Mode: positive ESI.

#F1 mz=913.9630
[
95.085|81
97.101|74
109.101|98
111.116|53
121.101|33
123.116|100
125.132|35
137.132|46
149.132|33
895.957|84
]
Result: Losses from the precursor: H2O to 895.957. Fragments with one fitting formula: 149.132 C11H17+, 137.132 C10H17+, 125.132 C9H17+, 123.116 C9H15+, 121.101 C9H13+, 111.116 C8H15+, 109.101 C8H13+, 97.101 C7H13+, 95.085 C7H11+. RT 4446 s.

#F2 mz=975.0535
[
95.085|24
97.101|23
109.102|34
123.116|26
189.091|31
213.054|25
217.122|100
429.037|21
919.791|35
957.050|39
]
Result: Fragments with one fitting formula: 123.116 C9H15+, 109.102 C8H13+, 97.101 C7H13+, 95.085 C7H11+. RT 4458 s.

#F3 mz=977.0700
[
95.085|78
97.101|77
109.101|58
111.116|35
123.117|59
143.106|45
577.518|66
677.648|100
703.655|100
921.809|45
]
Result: Fragments with one fitting formula: 123.117 C9H15+, 111.116 C8H15+, 109.101 C8H13+, 97.101 C7H13+, 95.085 C7H11+. RT 4459 s.

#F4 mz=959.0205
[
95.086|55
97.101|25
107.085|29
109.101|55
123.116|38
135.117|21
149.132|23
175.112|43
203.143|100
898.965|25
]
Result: Fragments with one fitting formula: 149.132 C11H17+, 135.117 C10H15+, 123.116 C9H15+, 109.101 C8H13+, 107.085 C8H11+, 97.101 C7H13+, 95.086 C7H11+. RT 4462 s.

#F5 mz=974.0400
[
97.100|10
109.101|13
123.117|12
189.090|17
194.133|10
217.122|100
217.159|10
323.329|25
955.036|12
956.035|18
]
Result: Losses from the precursor: H2O to 956.035. Fragments with one fitting formula: 123.117 C9H15+, 109.101 C8H13+, 97.100 C7H13+. RT 4463 s.

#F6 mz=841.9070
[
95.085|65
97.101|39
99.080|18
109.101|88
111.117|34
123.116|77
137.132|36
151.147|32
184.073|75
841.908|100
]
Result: Fragments with one fitting formula: 151.147 C11H19+, 137.132 C10H17+, 123.116 C9H15+, 111.117 C8H15+, 109.101 C8H13+, 97.101 C7H13+, 95.085 C7H11+. RT 4467 s.

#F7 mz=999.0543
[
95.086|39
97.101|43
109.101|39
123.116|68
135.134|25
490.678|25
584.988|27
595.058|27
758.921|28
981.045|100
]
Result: Losses from the precursor: H2O to 981.045. Fragments with one fitting formula: 123.116 C9H15+, 109.101 C8H13+, 97.101 C7H13+, 95.086 C7H11+. RT 4468 s.

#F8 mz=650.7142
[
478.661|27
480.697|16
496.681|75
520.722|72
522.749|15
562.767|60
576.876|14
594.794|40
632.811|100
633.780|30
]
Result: Ion formula C44H92NO+; adduct and structure open. This scan alone may not settle the call. RT 4478 s.

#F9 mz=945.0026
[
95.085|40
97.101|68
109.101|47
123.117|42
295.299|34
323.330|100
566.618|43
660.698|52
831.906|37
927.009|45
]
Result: Fragments with one fitting formula: 123.117 C9H15+, 109.101 C8H13+, 97.101 C7H13+, 95.085 C7H11+. RT 4478 s.

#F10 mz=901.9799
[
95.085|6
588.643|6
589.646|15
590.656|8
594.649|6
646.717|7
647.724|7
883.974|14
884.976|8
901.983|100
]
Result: Losses from the precursor: H2O to 883.974. Fragments with one fitting formula: 95.085 C7H11+. RT 4482 s.

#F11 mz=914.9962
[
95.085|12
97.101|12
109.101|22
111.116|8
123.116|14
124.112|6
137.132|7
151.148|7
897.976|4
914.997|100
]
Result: Losses from the precursor: NH3 to 897.976. Fragments with one fitting formula: 151.148 C11H19+, 137.132 C10H17+, 124.112 C8H14N+, 123.116 C9H15+, 111.116 C8H15+, 109.101 C8H13+, 97.101 C7H13+, 95.085 C7H11+. RT 4486 s.

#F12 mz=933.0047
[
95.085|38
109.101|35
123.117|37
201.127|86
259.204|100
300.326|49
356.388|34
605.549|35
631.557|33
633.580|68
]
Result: Best ion formula, uncertain: C63H130NO2+. RT 4490 s.

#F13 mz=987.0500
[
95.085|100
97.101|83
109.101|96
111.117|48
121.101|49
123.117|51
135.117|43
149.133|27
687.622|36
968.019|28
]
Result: Fragments with one fitting formula: 149.133 C11H17+, 135.117 C10H15+, 123.117 C9H15+, 121.101 C9H13+, 111.117 C8H15+, 109.101 C8H13+, 97.101 C7H13+, 95.085 C7H11+. RT 4492 s.

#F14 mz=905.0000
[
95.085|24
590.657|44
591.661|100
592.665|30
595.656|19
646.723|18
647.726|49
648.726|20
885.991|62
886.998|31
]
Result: Fragments with one fitting formula: 95.085 C7H11+. RT 4497 s.

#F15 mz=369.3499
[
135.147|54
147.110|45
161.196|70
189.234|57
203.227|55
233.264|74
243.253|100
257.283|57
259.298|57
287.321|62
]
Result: Ion formula C27H45+; adduct and structure open. This scan alone may not settle the call. Much of the strong signal is not assigned to this ion. RT 4500 s.

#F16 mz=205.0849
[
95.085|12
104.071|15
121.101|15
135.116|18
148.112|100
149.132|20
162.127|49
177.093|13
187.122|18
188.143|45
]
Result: Best ion formula, uncertain: C12H13O3+. This scan alone may not settle the call. RT 4501 s.

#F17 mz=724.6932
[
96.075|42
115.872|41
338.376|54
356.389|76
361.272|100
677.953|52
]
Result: Best ion formula, uncertain: C49H90NO2+. RT 4504 s.

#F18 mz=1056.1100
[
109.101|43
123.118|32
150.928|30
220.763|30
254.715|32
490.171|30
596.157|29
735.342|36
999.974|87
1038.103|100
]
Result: Losses from the precursor: H2O to 1038.103. Fragments with one fitting formula: 109.101 C8H13+. RT 4508 s.

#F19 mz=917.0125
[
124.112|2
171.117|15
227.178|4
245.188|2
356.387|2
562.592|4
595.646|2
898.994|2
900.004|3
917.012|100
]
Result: Fragments with one fitting formula: 171.117 C13H15+, 124.112 C8H14N+. RT 4513 s.

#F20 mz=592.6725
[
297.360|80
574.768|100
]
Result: Best ion formula, uncertain: C41H86N+. This scan alone may not settle the call. RT 4520 s.

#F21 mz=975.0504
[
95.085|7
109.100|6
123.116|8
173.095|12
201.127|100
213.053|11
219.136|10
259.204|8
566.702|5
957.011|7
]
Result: Fragments with one fitting formula: 109.100 C8H13+, 95.085 C7H11+. RT 4524 s.

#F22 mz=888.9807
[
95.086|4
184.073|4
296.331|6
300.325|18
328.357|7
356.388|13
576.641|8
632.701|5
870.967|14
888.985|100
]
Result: Fragments with one fitting formula: 95.086 C7H11+. RT 4532 s.

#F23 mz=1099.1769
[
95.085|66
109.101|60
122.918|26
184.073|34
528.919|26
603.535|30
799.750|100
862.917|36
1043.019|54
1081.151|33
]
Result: Fragments with one fitting formula: 109.101 C8H13+, 95.085 C7H11+. RT 4533 s.

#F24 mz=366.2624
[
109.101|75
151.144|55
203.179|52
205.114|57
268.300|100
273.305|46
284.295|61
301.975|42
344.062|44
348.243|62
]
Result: Best ion formula, uncertain: C21H36NO4+. This scan alone may not settle the call. RT 4553 s.

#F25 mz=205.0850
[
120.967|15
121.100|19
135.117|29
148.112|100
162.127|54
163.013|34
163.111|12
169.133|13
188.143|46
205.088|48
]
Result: Ion formula C12H13O3+; adduct and structure open. This scan alone may not settle the call. RT 4561 s.

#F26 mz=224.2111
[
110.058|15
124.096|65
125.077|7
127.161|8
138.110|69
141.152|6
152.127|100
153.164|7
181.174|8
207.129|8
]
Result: Ion formula C13H26N3+; adduct and structure open. This scan alone may not settle the call. Much of the strong signal is not assigned to this ion. RT 4563 s.

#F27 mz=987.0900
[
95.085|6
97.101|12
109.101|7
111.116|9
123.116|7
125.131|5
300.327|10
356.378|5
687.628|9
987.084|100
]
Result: Fragments with one fitting formula: 125.131 C9H17+, 123.116 C9H15+, 111.116 C8H15+, 109.101 C8H13+, 97.101 C7H13+, 95.085 C7H11+. RT 4565 s.

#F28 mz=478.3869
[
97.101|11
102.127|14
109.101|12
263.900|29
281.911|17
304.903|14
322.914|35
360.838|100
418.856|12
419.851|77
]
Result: Fragments with one fitting formula: 109.101 C8H13+, 102.127 C6H16N+, 97.101 C7H13+. RT 4567 s.

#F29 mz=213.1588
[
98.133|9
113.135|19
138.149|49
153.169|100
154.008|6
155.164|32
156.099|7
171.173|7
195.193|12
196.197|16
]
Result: Ion formula C11H21N2O2+; adduct and structure open. This scan alone may not settle the call. Much of the strong signal is not assigned to this ion. RT 4573 s.

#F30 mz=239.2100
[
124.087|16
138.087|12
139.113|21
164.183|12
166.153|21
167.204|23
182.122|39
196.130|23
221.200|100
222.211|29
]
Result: Ion formula C14H27N2O+; adduct and structure open. This scan alone may not settle the call. RT 4576 s.

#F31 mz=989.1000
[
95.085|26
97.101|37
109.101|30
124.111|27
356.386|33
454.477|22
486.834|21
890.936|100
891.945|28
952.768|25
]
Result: Fragments with one fitting formula: 124.111 C8H14N+, 109.101 C8H13+, 97.101 C7H13+, 95.085 C7H11+. RT 4579 s.

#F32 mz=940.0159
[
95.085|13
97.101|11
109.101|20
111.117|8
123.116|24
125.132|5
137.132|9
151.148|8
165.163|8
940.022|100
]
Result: Fragments with one fitting formula: 165.163 C12H21+, 151.148 C11H19+, 137.132 C10H17+, 125.132 C9H17+, 123.116 C9H15+, 111.117 C8H15+, 109.101 C8H13+, 97.101 C7H13+, 95.085 C7H11+. RT 4580 s.

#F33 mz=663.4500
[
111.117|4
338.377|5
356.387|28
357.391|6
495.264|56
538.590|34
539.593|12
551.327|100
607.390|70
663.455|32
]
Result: [M+H]+ of C42H63O4P, probably Tris(2,4-di-tert-butylphenyl)phosphate, CC(C)(C)c1ccc(OP(=O)(Oc2ccc(C(C)(C)C)cc2C(C)(C)C)Oc2ccc(C(C)(C)C)cc2C(C)(C)C)c(C(C)(C)C)c1. This scan alone may not settle the call. RT 4611 s.
Structure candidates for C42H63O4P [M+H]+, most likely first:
- Tris(2,4-di-tert-butylphenyl)phosphate, CC(C)(C)c1ccc(OP(=O)(Oc2ccc(C(C)(C)C)cc2C(C)(C)C)Oc2ccc(C(C)(C)C)cc2C(C)(C)C)c(C(C)(C)C)c1: 74%
- tris(3,5-ditert-butylphenyl) phosphate, CC(C)(C)c1cc(OP(=O)(Oc2cc(C(C)(C)C)cc(C(C)(C)C)c2)Oc2cc(C(C)(C)C)cc(C(C)(C)C)c2)cc(C(C)(C)C)c1: 4%
- other: 22%
Peaks:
- 663.455 C42H64O4P+ precursor
- 607.390 C38H56O4P+
- 551.327 C34H48O4P+
- 495.264 C30H40O4P+

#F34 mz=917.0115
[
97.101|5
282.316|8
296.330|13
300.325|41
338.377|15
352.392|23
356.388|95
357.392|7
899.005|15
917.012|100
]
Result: Losses from the precursor: H2O to 899.005. Fragments with one fitting formula: 97.101 C7H13+. RT 4612 s.

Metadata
Species: Homo sapiens
Acquired on: LTQ Orbitrap Velos
Method: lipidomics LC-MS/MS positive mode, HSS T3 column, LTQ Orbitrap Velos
Material: primary human airway epithelial cells
Time: 36 h
Treatment: mock infection
Project: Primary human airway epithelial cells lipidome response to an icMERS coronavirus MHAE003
